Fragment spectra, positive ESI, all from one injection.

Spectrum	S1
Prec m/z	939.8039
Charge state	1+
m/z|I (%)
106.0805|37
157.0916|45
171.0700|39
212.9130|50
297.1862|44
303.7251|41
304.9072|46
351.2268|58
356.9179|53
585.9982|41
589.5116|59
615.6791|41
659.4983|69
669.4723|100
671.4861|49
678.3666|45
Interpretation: Ion formula probably C59H107N2O6+. This ion alone may not settle the call. Elutes at 4149 s.

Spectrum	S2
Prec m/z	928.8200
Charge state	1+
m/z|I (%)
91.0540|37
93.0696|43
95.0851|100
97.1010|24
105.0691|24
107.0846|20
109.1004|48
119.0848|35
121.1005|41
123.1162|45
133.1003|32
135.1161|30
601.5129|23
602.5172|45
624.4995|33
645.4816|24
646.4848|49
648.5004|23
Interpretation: By mass alone: 135.1161 C10H15+, 133.1003 C10H13+, 123.1162 C9H15+, 121.1005 C9H13+, 119.0848 C9H11+, 109.1004 C8H13+, 107.0846 C8H11+, 105.0691 C8H9+, 97.1010 C7H13+, 95.0851 C7H11+, 93.0696 C7H9+, 91.0540 C7H7+. Often a marker: 91.0540 (benzyl or tropylium); isomers are possible. Elutes at 4150 s.

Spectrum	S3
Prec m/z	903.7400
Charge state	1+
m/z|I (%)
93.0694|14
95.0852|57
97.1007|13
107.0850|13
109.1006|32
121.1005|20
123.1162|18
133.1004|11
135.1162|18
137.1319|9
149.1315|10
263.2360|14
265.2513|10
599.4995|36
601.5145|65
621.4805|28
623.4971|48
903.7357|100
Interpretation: Ion formula probably C57H100NaO6+. Elutes at 4153 s.
Peak assignments: 93.0694 C7H9+; 95.0852 C7H11+; 97.1007 C7H13+; 107.0850 C8H11+; 109.1006 C8H13+; 121.1005 C9H13+; 123.1162 C9H15+; 133.1004 C10H13+; 135.1162 C10H15+; 137.1319 C10H17+; 149.1315 C11H17+; 263.2360 C18H31O+; 265.2513 C18H33O+; 621.4805 C39H66NaO4+; 623.4971 C39H68NaO4+; 903.7357 precursor

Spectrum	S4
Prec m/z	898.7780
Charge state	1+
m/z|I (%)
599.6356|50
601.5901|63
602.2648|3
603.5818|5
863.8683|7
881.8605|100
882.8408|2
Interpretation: Ion formula C57H104NO6+; adduct and structure open. Likely class: Glycerolipids. A better scan would help confirm this. Elutes at 4155 s.
Peak assignments: 601.5901 C41H77O2+; 603.5818 C44H75+

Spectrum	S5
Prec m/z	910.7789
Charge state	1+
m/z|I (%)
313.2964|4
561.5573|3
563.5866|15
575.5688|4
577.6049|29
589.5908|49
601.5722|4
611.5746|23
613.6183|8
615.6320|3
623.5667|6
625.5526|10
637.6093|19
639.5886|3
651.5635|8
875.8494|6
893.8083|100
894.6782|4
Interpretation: Ion formula probably C58H104NO6+. Elutes at 4156 s.

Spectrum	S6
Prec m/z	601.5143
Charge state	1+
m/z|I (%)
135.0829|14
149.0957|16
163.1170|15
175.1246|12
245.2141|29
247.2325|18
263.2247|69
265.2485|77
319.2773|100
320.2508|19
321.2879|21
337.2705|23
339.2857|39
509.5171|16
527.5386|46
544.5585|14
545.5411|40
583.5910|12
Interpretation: Ion formula probably C39H69O4+. Much of the strong signal is not assigned to this ion. Elutes at 4157 s.

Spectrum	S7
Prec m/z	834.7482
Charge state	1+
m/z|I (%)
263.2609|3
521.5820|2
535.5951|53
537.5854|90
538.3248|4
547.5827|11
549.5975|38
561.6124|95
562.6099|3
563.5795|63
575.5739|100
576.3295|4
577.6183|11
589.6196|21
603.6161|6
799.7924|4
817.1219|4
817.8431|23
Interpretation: Ion formula probably C52H100NO6+. Elutes at 4162 s.

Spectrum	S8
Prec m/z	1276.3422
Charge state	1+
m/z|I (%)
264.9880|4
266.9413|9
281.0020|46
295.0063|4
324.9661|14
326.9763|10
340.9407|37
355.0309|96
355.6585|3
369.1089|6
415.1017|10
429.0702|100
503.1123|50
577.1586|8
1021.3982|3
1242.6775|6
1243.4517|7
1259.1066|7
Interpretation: Reads as siloxane background ion. A better scan would help confirm this. Elutes at 4165 s.

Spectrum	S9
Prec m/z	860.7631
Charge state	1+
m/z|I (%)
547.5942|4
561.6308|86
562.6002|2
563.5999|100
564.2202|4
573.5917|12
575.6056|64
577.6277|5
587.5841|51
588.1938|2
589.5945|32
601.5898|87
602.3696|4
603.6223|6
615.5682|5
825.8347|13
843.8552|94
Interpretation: Ion formula probably C54H102NO6+. Elutes at 4166 s.

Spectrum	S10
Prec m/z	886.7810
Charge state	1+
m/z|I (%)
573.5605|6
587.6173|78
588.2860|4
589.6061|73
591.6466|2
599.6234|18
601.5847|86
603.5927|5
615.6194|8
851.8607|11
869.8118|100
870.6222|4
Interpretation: Ion formula probably C56H104NO6+. Elutes at 4169 s.

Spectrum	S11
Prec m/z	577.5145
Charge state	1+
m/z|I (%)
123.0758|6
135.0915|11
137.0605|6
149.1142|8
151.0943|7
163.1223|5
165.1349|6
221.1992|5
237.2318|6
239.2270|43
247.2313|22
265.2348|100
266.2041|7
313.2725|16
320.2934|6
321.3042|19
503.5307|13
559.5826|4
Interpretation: Ion formula C37H69O4+; adduct and structure open. A better scan would help confirm this. Elutes at 4189 s.

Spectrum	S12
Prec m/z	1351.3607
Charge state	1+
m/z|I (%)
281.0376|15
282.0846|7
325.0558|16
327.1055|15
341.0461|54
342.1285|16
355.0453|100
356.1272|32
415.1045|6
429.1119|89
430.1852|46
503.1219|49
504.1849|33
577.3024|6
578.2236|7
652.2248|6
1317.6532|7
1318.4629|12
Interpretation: Reads as siloxane background ion. A better scan would help confirm this. Elutes at 4197 s.

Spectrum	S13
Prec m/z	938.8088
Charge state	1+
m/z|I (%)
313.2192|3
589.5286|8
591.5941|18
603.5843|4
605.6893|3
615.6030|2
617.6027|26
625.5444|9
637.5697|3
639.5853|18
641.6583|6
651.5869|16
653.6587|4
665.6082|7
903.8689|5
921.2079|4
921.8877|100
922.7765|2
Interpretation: Ion formula probably C60H108NO6+. Much of the strong signal is not assigned to this ion. Elutes at 4209 s.

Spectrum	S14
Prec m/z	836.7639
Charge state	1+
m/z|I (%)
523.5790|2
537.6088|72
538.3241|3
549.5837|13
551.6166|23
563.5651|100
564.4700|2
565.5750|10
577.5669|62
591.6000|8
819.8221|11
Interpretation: Ion formula C52H102NO6+; adduct and structure open. A better scan would help confirm this. Elutes at 4209 s.

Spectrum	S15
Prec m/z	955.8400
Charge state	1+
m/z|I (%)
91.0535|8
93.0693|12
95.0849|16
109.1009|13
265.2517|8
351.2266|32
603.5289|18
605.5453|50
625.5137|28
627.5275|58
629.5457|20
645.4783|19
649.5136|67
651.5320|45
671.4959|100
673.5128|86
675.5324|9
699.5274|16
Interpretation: Ion formula probably C60H111N2O6+. This ion alone may not settle the call. Elutes at 4211 s.
Peak assignments: 91.0535 C7H7+; 93.0693 C7H9+; 95.0849 C7H11+; 109.1009 C8H13+; 265.2517 C18H33O+; 351.2266 C19H31N2O4+; 627.5275 C36H71N2O6+; 645.4783 C38H65N2O6+; 649.5136 C38H69N2O6+; 673.5128 C40H69N2O6+

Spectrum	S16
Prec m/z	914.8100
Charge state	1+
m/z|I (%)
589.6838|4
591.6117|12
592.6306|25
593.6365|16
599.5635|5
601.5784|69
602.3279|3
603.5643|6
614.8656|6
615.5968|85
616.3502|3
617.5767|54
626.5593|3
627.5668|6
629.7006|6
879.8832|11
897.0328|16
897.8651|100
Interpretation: Ion formula probably C58H108NO6+. Elutes at 4218 s.

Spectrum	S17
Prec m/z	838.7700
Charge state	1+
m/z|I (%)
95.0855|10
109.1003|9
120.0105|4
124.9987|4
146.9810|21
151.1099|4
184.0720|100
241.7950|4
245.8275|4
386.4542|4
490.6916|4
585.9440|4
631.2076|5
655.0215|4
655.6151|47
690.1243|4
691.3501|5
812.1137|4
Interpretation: By mass alone: 109.1003 C8H13+, 95.0855 C7H11+. Elutes at 4219 s.

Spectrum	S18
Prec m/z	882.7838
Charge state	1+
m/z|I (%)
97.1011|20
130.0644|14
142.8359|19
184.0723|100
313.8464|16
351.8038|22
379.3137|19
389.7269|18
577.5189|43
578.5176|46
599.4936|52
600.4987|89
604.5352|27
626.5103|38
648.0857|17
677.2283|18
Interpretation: By mass alone: 130.0644 C9H8N+, 97.1011 C7H13+. Elutes at 4227 s.

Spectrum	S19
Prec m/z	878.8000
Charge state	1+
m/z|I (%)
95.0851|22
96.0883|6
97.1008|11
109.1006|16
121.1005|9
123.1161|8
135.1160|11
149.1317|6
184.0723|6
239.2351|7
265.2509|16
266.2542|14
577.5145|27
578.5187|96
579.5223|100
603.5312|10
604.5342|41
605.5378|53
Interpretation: Ion formula probably C55H106NO6+. The selected precursor is its M+2 isotope peak. Elutes at 4231 s.

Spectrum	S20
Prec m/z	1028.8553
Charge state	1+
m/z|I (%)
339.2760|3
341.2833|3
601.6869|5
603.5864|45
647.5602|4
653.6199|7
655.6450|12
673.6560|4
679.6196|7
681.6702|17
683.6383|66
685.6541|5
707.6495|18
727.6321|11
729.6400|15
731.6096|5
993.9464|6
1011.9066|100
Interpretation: Ion formula probably C67H114NO6+. Elutes at 4233 s.

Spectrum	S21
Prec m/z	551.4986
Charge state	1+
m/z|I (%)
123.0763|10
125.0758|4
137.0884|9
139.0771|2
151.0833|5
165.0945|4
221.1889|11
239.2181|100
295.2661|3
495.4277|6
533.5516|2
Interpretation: Ion formula C35H67O4+; adduct and structure open. A better scan would help confirm this. Elutes at 4236 s.

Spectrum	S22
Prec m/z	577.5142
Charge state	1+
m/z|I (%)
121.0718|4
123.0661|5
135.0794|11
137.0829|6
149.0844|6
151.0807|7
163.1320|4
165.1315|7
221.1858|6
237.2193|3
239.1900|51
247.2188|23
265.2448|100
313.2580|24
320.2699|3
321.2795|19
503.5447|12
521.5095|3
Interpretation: Ion formula probably C37H69O4+. A better scan would help confirm this. Much of the strong signal is not assigned to this ion. Elutes at 4249 s.

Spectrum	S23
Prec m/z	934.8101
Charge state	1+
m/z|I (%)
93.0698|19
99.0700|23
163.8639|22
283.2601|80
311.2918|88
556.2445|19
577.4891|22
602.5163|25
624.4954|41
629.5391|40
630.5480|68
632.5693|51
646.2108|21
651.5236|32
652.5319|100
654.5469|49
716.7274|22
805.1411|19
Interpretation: By mass alone: 93.0698 C7H9+. Elutes at 4249 s.

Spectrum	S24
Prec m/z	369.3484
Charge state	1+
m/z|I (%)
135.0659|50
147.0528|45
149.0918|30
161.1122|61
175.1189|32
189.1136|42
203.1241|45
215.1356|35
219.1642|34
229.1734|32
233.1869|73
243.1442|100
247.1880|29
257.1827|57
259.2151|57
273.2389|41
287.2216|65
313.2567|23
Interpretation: Ion formula C27H45+; adduct and structure open. A better scan would help confirm this. Much of the strong signal is not assigned to this ion. Elutes at 4252 s.

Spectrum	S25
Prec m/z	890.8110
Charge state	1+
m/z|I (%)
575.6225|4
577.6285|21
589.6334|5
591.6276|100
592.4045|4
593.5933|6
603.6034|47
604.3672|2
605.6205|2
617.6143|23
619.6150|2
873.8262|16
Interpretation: Ion formula C56H108NO6+; adduct and structure open. Likely class: Glycerolipids. A better scan would help confirm this. Elutes at 4256 s.
Peak assignments: 603.6034 C41H79O2+

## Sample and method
Species: Mus musculus
Mass spectrometer: LTQ Orbitrap Velos
Study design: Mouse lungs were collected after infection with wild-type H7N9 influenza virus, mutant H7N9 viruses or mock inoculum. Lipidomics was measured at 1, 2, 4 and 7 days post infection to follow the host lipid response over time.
Time: 7 days
Method: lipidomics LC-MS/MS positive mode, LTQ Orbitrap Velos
Material: lung
Project: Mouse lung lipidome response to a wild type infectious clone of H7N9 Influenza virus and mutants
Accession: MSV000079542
